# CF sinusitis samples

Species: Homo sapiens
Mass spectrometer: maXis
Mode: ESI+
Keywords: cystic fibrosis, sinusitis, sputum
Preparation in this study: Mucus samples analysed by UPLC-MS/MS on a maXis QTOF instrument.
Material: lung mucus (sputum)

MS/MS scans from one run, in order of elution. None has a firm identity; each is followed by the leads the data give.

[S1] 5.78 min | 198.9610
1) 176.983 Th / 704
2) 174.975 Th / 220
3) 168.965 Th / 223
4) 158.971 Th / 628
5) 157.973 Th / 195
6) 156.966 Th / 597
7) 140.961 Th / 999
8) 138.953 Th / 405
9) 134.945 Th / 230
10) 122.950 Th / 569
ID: Reads as inorganic or metal-containing ion.

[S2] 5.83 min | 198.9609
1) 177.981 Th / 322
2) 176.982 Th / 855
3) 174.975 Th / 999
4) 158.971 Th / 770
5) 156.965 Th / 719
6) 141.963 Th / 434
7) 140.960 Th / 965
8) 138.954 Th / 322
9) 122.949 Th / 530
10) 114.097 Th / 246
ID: Reads as inorganic or metal-containing ion.

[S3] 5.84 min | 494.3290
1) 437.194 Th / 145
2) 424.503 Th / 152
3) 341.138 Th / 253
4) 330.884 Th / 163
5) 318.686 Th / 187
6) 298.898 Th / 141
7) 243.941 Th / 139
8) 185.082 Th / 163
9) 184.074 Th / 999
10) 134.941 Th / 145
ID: Ion formula probably C24H49NO7P+. Much of the strong signal is not assigned to this ion.

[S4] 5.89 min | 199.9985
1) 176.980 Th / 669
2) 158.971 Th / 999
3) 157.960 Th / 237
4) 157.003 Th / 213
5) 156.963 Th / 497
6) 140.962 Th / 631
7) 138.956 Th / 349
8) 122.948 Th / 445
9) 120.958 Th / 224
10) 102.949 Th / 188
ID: Reads as inorganic or metal-containing ion.

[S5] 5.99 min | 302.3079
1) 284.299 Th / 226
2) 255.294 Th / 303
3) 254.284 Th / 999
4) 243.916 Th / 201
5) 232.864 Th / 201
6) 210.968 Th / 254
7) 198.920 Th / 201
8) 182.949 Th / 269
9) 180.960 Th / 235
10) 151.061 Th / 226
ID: Ion formula probably C18H40NO2+. Much of the strong signal is not assigned to this ion.

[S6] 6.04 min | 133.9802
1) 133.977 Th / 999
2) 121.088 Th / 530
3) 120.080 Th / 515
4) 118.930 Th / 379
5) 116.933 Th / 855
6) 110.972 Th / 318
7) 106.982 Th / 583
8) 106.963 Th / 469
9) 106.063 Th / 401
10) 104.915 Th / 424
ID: Reads as inorganic or metal-containing ion.

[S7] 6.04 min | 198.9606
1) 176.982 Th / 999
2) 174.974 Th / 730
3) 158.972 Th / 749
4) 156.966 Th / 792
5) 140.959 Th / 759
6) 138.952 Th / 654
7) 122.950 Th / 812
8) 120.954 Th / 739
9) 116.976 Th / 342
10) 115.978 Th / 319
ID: Reads as inorganic or metal-containing ion.

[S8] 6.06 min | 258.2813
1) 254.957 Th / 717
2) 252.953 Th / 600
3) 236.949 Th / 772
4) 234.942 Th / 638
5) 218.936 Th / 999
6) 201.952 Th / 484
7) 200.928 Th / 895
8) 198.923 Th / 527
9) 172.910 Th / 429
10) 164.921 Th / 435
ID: Ion formula probably C16H36NO+. Much of the strong signal is not assigned to this ion.

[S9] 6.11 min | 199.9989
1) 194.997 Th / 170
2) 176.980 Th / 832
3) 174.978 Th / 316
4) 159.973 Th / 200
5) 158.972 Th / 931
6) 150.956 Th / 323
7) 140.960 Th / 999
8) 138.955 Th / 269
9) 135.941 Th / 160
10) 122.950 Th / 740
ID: Reads as inorganic or metal-containing ion.

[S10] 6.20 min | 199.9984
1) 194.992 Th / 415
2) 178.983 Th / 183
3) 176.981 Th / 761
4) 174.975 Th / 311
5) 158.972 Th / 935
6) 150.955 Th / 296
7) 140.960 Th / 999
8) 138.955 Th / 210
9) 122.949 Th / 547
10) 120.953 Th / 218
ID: Reads as inorganic or metal-containing ion.

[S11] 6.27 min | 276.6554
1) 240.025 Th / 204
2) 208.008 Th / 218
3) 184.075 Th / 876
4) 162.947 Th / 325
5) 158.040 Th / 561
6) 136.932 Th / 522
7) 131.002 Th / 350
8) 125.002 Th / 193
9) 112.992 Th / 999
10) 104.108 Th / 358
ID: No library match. Formula: undetermined.

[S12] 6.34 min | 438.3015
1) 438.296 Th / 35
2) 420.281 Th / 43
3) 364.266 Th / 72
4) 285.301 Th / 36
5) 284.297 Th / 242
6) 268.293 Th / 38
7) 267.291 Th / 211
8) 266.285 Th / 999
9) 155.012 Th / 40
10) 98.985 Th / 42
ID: A weak lead: LPE O-16:1, C21H44NO6P, [M+H]+. A better scan would help confirm this.
Annotated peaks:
  98.985 = H4O4P+
  266.285 = C18H36N+
  284.297 = C18H38NO+
  438.296 = C21H45NO6P+ (precursor)

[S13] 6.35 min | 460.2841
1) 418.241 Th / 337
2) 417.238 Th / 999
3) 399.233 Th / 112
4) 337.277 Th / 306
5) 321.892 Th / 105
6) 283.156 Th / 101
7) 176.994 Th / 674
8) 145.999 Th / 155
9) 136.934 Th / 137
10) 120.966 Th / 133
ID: Probably LPE O-16:1, C21H44NO6P, as [M+Na]+. A better scan would help confirm this.
Annotated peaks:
  145.999 = C2H6NNaO3P+
  176.994 = C3H7NaO5P+
  417.238 = C19H39NaO6P+ (loss of C2H5N)

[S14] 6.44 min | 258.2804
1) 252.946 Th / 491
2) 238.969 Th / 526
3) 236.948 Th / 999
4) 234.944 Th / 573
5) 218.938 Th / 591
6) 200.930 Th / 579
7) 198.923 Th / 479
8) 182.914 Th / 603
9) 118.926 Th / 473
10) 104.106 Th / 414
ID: Ion formula probably C16H36NO+. A better scan would help confirm this. Much of the strong signal is not assigned to this ion.

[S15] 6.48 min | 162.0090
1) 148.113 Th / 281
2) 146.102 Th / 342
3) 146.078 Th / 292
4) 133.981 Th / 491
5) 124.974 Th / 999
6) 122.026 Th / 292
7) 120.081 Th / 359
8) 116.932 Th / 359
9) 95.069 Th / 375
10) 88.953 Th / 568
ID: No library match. Formula: undetermined.

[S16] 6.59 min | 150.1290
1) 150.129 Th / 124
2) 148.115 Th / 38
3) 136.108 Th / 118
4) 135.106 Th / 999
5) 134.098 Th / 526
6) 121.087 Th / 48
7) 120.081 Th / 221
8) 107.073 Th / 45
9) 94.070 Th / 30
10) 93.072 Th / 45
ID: Ion formula probably C10H16N+. The call may need more than this one scan.
Annotated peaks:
  120.081 = C8H10N+ (loss of C2H6)
  134.098 = C9H12N+ (loss of CH4)
  135.106 = C9H13N+•
  150.129 = C10H16N+ (precursor)

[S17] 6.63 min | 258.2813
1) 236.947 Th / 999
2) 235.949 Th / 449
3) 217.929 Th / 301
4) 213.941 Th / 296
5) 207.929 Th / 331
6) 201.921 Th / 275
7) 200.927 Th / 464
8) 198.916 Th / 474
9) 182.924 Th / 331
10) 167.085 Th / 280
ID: Ion formula probably C16H36NO+. Much of the strong signal is not assigned to this ion.

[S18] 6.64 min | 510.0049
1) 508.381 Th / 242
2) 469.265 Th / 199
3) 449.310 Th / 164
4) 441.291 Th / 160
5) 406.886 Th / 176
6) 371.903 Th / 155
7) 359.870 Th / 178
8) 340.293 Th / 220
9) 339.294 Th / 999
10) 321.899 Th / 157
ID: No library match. Formula: undetermined.

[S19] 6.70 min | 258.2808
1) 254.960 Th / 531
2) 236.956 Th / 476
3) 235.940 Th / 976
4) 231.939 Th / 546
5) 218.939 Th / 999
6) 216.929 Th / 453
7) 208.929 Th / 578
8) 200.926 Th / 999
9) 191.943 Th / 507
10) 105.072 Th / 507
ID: Ion formula probably C16H36NO+. Much of the strong signal is not assigned to this ion.

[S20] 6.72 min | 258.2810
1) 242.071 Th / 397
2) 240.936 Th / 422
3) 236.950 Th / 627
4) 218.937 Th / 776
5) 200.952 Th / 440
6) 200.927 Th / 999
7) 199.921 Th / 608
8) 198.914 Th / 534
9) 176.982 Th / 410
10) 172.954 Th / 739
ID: Ion formula probably C16H36NO+. Much of the strong signal is not assigned to this ion.

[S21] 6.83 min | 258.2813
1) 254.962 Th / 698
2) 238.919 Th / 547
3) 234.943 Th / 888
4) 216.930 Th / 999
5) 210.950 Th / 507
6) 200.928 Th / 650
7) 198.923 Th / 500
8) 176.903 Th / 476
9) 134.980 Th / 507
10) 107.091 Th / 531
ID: Ion formula probably C16H36NO+. Much of the strong signal is not assigned to this ion.

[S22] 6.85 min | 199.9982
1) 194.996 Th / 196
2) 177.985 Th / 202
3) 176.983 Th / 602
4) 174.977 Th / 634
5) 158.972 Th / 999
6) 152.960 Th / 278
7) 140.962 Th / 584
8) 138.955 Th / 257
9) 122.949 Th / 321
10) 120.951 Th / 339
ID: Reads as inorganic or metal-containing ion.

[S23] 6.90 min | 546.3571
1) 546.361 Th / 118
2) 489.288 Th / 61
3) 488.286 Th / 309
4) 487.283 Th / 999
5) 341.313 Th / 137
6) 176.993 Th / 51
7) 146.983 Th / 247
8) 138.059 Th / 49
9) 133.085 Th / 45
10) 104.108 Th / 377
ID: Probably LPC 18:0, C26H54NO7P, as [M+Na]+. A better scan would help confirm this.
Annotated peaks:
  104.108 = C5H14NO+
  146.983 = C2H5NaO4P+
  176.993 = C3H7NaO5P+
  487.283 = C23H45NaO7P+ (loss of C3H9N)
  546.361 = C26H54NNaO7P+ (precursor)

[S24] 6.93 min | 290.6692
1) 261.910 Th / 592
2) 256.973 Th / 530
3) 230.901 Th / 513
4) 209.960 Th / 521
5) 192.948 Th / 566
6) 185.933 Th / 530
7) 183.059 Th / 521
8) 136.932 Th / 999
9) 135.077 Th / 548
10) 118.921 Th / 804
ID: Reads as inorganic or metal-containing ion.

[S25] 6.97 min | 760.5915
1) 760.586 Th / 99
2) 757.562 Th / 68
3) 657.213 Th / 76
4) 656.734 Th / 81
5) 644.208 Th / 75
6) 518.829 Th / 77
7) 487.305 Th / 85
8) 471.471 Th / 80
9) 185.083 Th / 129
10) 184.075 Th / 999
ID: The ion is C42H83NO8P+.

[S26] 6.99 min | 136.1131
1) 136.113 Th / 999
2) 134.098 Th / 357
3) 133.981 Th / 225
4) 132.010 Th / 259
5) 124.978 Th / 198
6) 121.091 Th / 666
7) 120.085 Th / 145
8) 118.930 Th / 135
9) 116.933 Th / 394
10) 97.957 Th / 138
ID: The ion is C9H14N+. A better scan would help confirm this. Much of the strong signal is not assigned to this ion.

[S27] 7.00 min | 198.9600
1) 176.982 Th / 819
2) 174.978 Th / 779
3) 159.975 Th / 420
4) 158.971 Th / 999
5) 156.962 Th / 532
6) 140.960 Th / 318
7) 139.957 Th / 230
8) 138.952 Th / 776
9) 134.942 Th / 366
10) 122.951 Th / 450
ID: Reads as inorganic or metal-containing ion.

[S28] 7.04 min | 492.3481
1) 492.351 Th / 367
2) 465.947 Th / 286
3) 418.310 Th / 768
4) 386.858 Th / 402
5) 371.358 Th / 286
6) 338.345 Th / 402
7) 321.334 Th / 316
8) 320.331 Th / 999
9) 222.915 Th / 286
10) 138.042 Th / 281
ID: Ion formula probably C25H51NO6P+. A better scan would help confirm this. Much of the strong signal is not assigned to this ion.

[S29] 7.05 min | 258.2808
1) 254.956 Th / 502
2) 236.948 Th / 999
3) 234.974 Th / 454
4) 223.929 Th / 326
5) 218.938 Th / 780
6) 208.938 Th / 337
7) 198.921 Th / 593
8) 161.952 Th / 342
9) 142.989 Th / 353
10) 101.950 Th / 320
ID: Ion formula probably C16H36NO+. Much of the strong signal is not assigned to this ion.

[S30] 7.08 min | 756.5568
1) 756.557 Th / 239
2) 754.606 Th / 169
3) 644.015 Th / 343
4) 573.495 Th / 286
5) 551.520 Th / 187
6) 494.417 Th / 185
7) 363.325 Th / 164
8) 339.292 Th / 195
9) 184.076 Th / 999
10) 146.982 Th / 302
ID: Ion formula probably C40H80NNaO8P+.
